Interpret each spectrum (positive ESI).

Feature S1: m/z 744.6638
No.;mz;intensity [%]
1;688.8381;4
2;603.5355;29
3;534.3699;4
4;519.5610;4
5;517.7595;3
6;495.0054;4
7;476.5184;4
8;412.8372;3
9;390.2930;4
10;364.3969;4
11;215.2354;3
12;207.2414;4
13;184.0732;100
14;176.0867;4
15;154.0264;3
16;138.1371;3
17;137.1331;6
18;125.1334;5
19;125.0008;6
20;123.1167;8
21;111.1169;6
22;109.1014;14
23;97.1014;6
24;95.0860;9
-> Small ions: 137.1331 C10H17+, 123.1167 C9H15+, 111.1169 C8H15+, 109.1014 C8H13+, 97.1014 C7H13+, 95.0860 C7H11+. No formula scored well. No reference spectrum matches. RT 4386 s.

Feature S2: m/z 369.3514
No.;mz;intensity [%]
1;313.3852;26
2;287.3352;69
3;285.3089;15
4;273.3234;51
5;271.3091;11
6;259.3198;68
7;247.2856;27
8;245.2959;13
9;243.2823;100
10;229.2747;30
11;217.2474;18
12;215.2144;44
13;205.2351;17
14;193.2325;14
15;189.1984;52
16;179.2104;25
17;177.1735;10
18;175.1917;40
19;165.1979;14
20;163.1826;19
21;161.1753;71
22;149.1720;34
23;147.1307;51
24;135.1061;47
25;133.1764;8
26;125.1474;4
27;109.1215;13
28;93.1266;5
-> The ion is C27H45+. A better scan would help confirm this. Much of the strong signal is not assigned to this ion. RT 4410 s.

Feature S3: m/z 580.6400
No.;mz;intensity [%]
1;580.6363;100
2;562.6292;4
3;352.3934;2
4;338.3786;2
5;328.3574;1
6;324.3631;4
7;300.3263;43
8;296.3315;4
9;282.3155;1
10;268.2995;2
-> Ion C39H82NO+, likely [M+H]+ of C39H81NO; structure open. Likely class: Organonitrogen compounds. Confidence 0.74. RT 4403 s.
Fragment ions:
- 580.6363 precursor
- 562.6292 C39H80N+ loss of H2O
- 352.3934 C24H50N+
- 324.3631 C22H46N+
- 300.3263 C19H42NO+
- 296.3315 C20H42N+
- 268.2995 C18H38N+

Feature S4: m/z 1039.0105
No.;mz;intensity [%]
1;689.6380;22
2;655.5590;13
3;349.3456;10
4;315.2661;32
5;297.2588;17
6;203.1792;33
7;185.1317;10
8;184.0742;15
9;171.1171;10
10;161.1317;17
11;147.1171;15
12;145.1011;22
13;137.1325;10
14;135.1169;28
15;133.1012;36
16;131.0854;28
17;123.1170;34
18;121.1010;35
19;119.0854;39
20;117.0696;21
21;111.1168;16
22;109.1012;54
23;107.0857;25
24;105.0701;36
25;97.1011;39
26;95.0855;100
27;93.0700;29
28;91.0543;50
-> Small ions: 171.1171 C13H15+, 147.1171 C11H15+, 145.1011 C11H13+, 137.1325 C10H17+, 135.1169 C10H15+, 133.1012 C10H13+, 131.0854 C10H11+, 123.1170 C9H15+, 121.1010 C9H13+, 119.0854 C9H11+, 117.0696 C9H9+, 111.1168 C8H15+, 109.1012 C8H13+, 107.0857 C8H11+, 105.0701 C8H9+, 97.1011 C7H13+, 95.0855 C7H11+, 93.0700 C7H9+, 91.0543 C7H7+. Commonly read as 91.0543 (benzyl or tropylium), though other structures fit. No formula scored well. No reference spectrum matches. RT 4415 s.

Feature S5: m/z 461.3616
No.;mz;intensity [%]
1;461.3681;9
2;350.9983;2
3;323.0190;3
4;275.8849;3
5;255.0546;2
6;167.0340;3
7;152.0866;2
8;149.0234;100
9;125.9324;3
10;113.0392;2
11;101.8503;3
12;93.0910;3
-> Ion formula probably C29H49O4+. Likely class: Benzene and substituted derivatives. Confidence 0.77. RT 4385 s.
Fragment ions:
- 461.3681 precursor
- 149.0234 C8H5O3+
Possible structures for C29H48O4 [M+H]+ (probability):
- 1-O-decyl 2-O-undecyl benzene-1,2-dicarboxylate, CCCCCCCCCCCOC(=O)c1ccccc1C(=O)OCCCCCCCCCC (17%)
- 1-O-decyl 2-O-(9-methyldecyl) benzene-1,2-dicarboxylate, CCCCCCCCCCOC(=O)c1ccccc1C(=O)OCCCCCCCCC(C)C (8%)
- 2-O-heptan-2-yl 1-O-tetradecyl benzene-1,2-dicarboxylate, CCCCCCCCCCCCCCOC(=O)c1ccccc1C(=O)OC(C)CCCCC (6%)
- 1-O-hexadecyl 2-O-(3-methylbutyl) benzene-1,2-dicarboxylate, CCCCCCCCCCCCCCCCOC(=O)c1ccccc1C(=O)OCCC(C)C (5%)
- CCCCCCCCCCCCCCOC(=O)c1ccccc1C(=O)OC(C)CCC(C)C (4%)
- not listed (60%)

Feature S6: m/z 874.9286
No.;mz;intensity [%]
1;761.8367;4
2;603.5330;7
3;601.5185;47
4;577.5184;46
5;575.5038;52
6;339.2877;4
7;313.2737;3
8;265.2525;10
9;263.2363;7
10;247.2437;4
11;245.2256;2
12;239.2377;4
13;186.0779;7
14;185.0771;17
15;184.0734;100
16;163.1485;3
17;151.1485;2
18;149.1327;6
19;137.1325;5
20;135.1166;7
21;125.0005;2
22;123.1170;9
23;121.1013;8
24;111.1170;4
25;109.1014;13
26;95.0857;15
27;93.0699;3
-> Small ions: 149.1327 C11H17+, 135.1166 C10H15+, 123.1170 C9H15+, 121.1013 C9H13+, 109.1014 C8H13+, 95.0857 C7H11+. No formula scored well. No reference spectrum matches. RT 4395 s.

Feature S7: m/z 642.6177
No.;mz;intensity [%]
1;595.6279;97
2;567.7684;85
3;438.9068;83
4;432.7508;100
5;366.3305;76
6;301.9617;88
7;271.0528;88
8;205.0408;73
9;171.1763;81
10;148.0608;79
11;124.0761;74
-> Ion formula probably C43H80NO2+. RT 4404 s.

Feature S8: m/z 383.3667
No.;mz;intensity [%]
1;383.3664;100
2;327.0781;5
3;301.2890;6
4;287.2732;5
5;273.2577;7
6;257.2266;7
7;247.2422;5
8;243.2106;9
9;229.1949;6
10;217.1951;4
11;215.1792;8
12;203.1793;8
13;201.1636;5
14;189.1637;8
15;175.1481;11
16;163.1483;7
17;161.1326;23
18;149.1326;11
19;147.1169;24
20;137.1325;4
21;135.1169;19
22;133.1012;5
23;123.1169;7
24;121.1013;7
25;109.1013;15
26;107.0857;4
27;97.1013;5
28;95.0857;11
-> The ion is C28H47+. Likely class: Steroids and steroid derivatives. Confidence 1.00. RT 4426 s.
Fragment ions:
- 383.3664 precursor
- 301.2890 C22H37+ loss of C6H10
- 287.2732 C21H35+ loss of C7H12
- 273.2577 C20H33+
- 257.2266 C19H29+
- 247.2422 C18H31+
- 243.2106 C18H27+
- 229.1949 C17H25+
- 217.1951 C16H25+
- 215.1792 C16H23+
- 203.1793 C15H23+
- 201.1636 C15H21+
- 189.1637 C14H21+
- 175.1481 C13H19+
- 163.1483 C12H19+
- 161.1326 C12H17+
- 149.1326 C11H17+
- 147.1169 C11H15+
- 137.1325 C10H17+
- 135.1169 C10H15+
- 133.1012 C10H13+
- 123.1169 C9H15+
- 121.1013 C9H13+
- 109.1013 C8H13+
- 107.0857 C8H11+
- 97.1013 C7H13+
- 95.0857 C7H11+
Possible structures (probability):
- Campesterol, CC(C)C(C)CCC(C)C1CCC2C3CC=C4CC(O)CCC4(C)C3CCC12C as [M+H-H2O]+ (30%)
- 6alpha-hydroxycampestanol, CC(C)C(C)CCC(C)C1CCC2C3CC(O)C4CC(O)CCC4(C)C3CCC12C as [M+H-2H2O]+ (4%)
- not listed (66%)

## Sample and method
Organism or sample type: Mus musculus; MERS coronavirus
Mass spectrometer: LTQ Orbitrap Velos
Dose: 5x10^6 pfu
Method: lipidomics LC-MS/MS positive mode, LTQ Orbitrap Velos, HSS T3
Material: lung
Time: day 7
Strain: C57BL/6J-hDPP4
Treatment: icMERS-CoV MA1 infection, 5x10^6 pfu
Title: Mouse lung lipidome response to an icMERS coronavirus MM001
Repository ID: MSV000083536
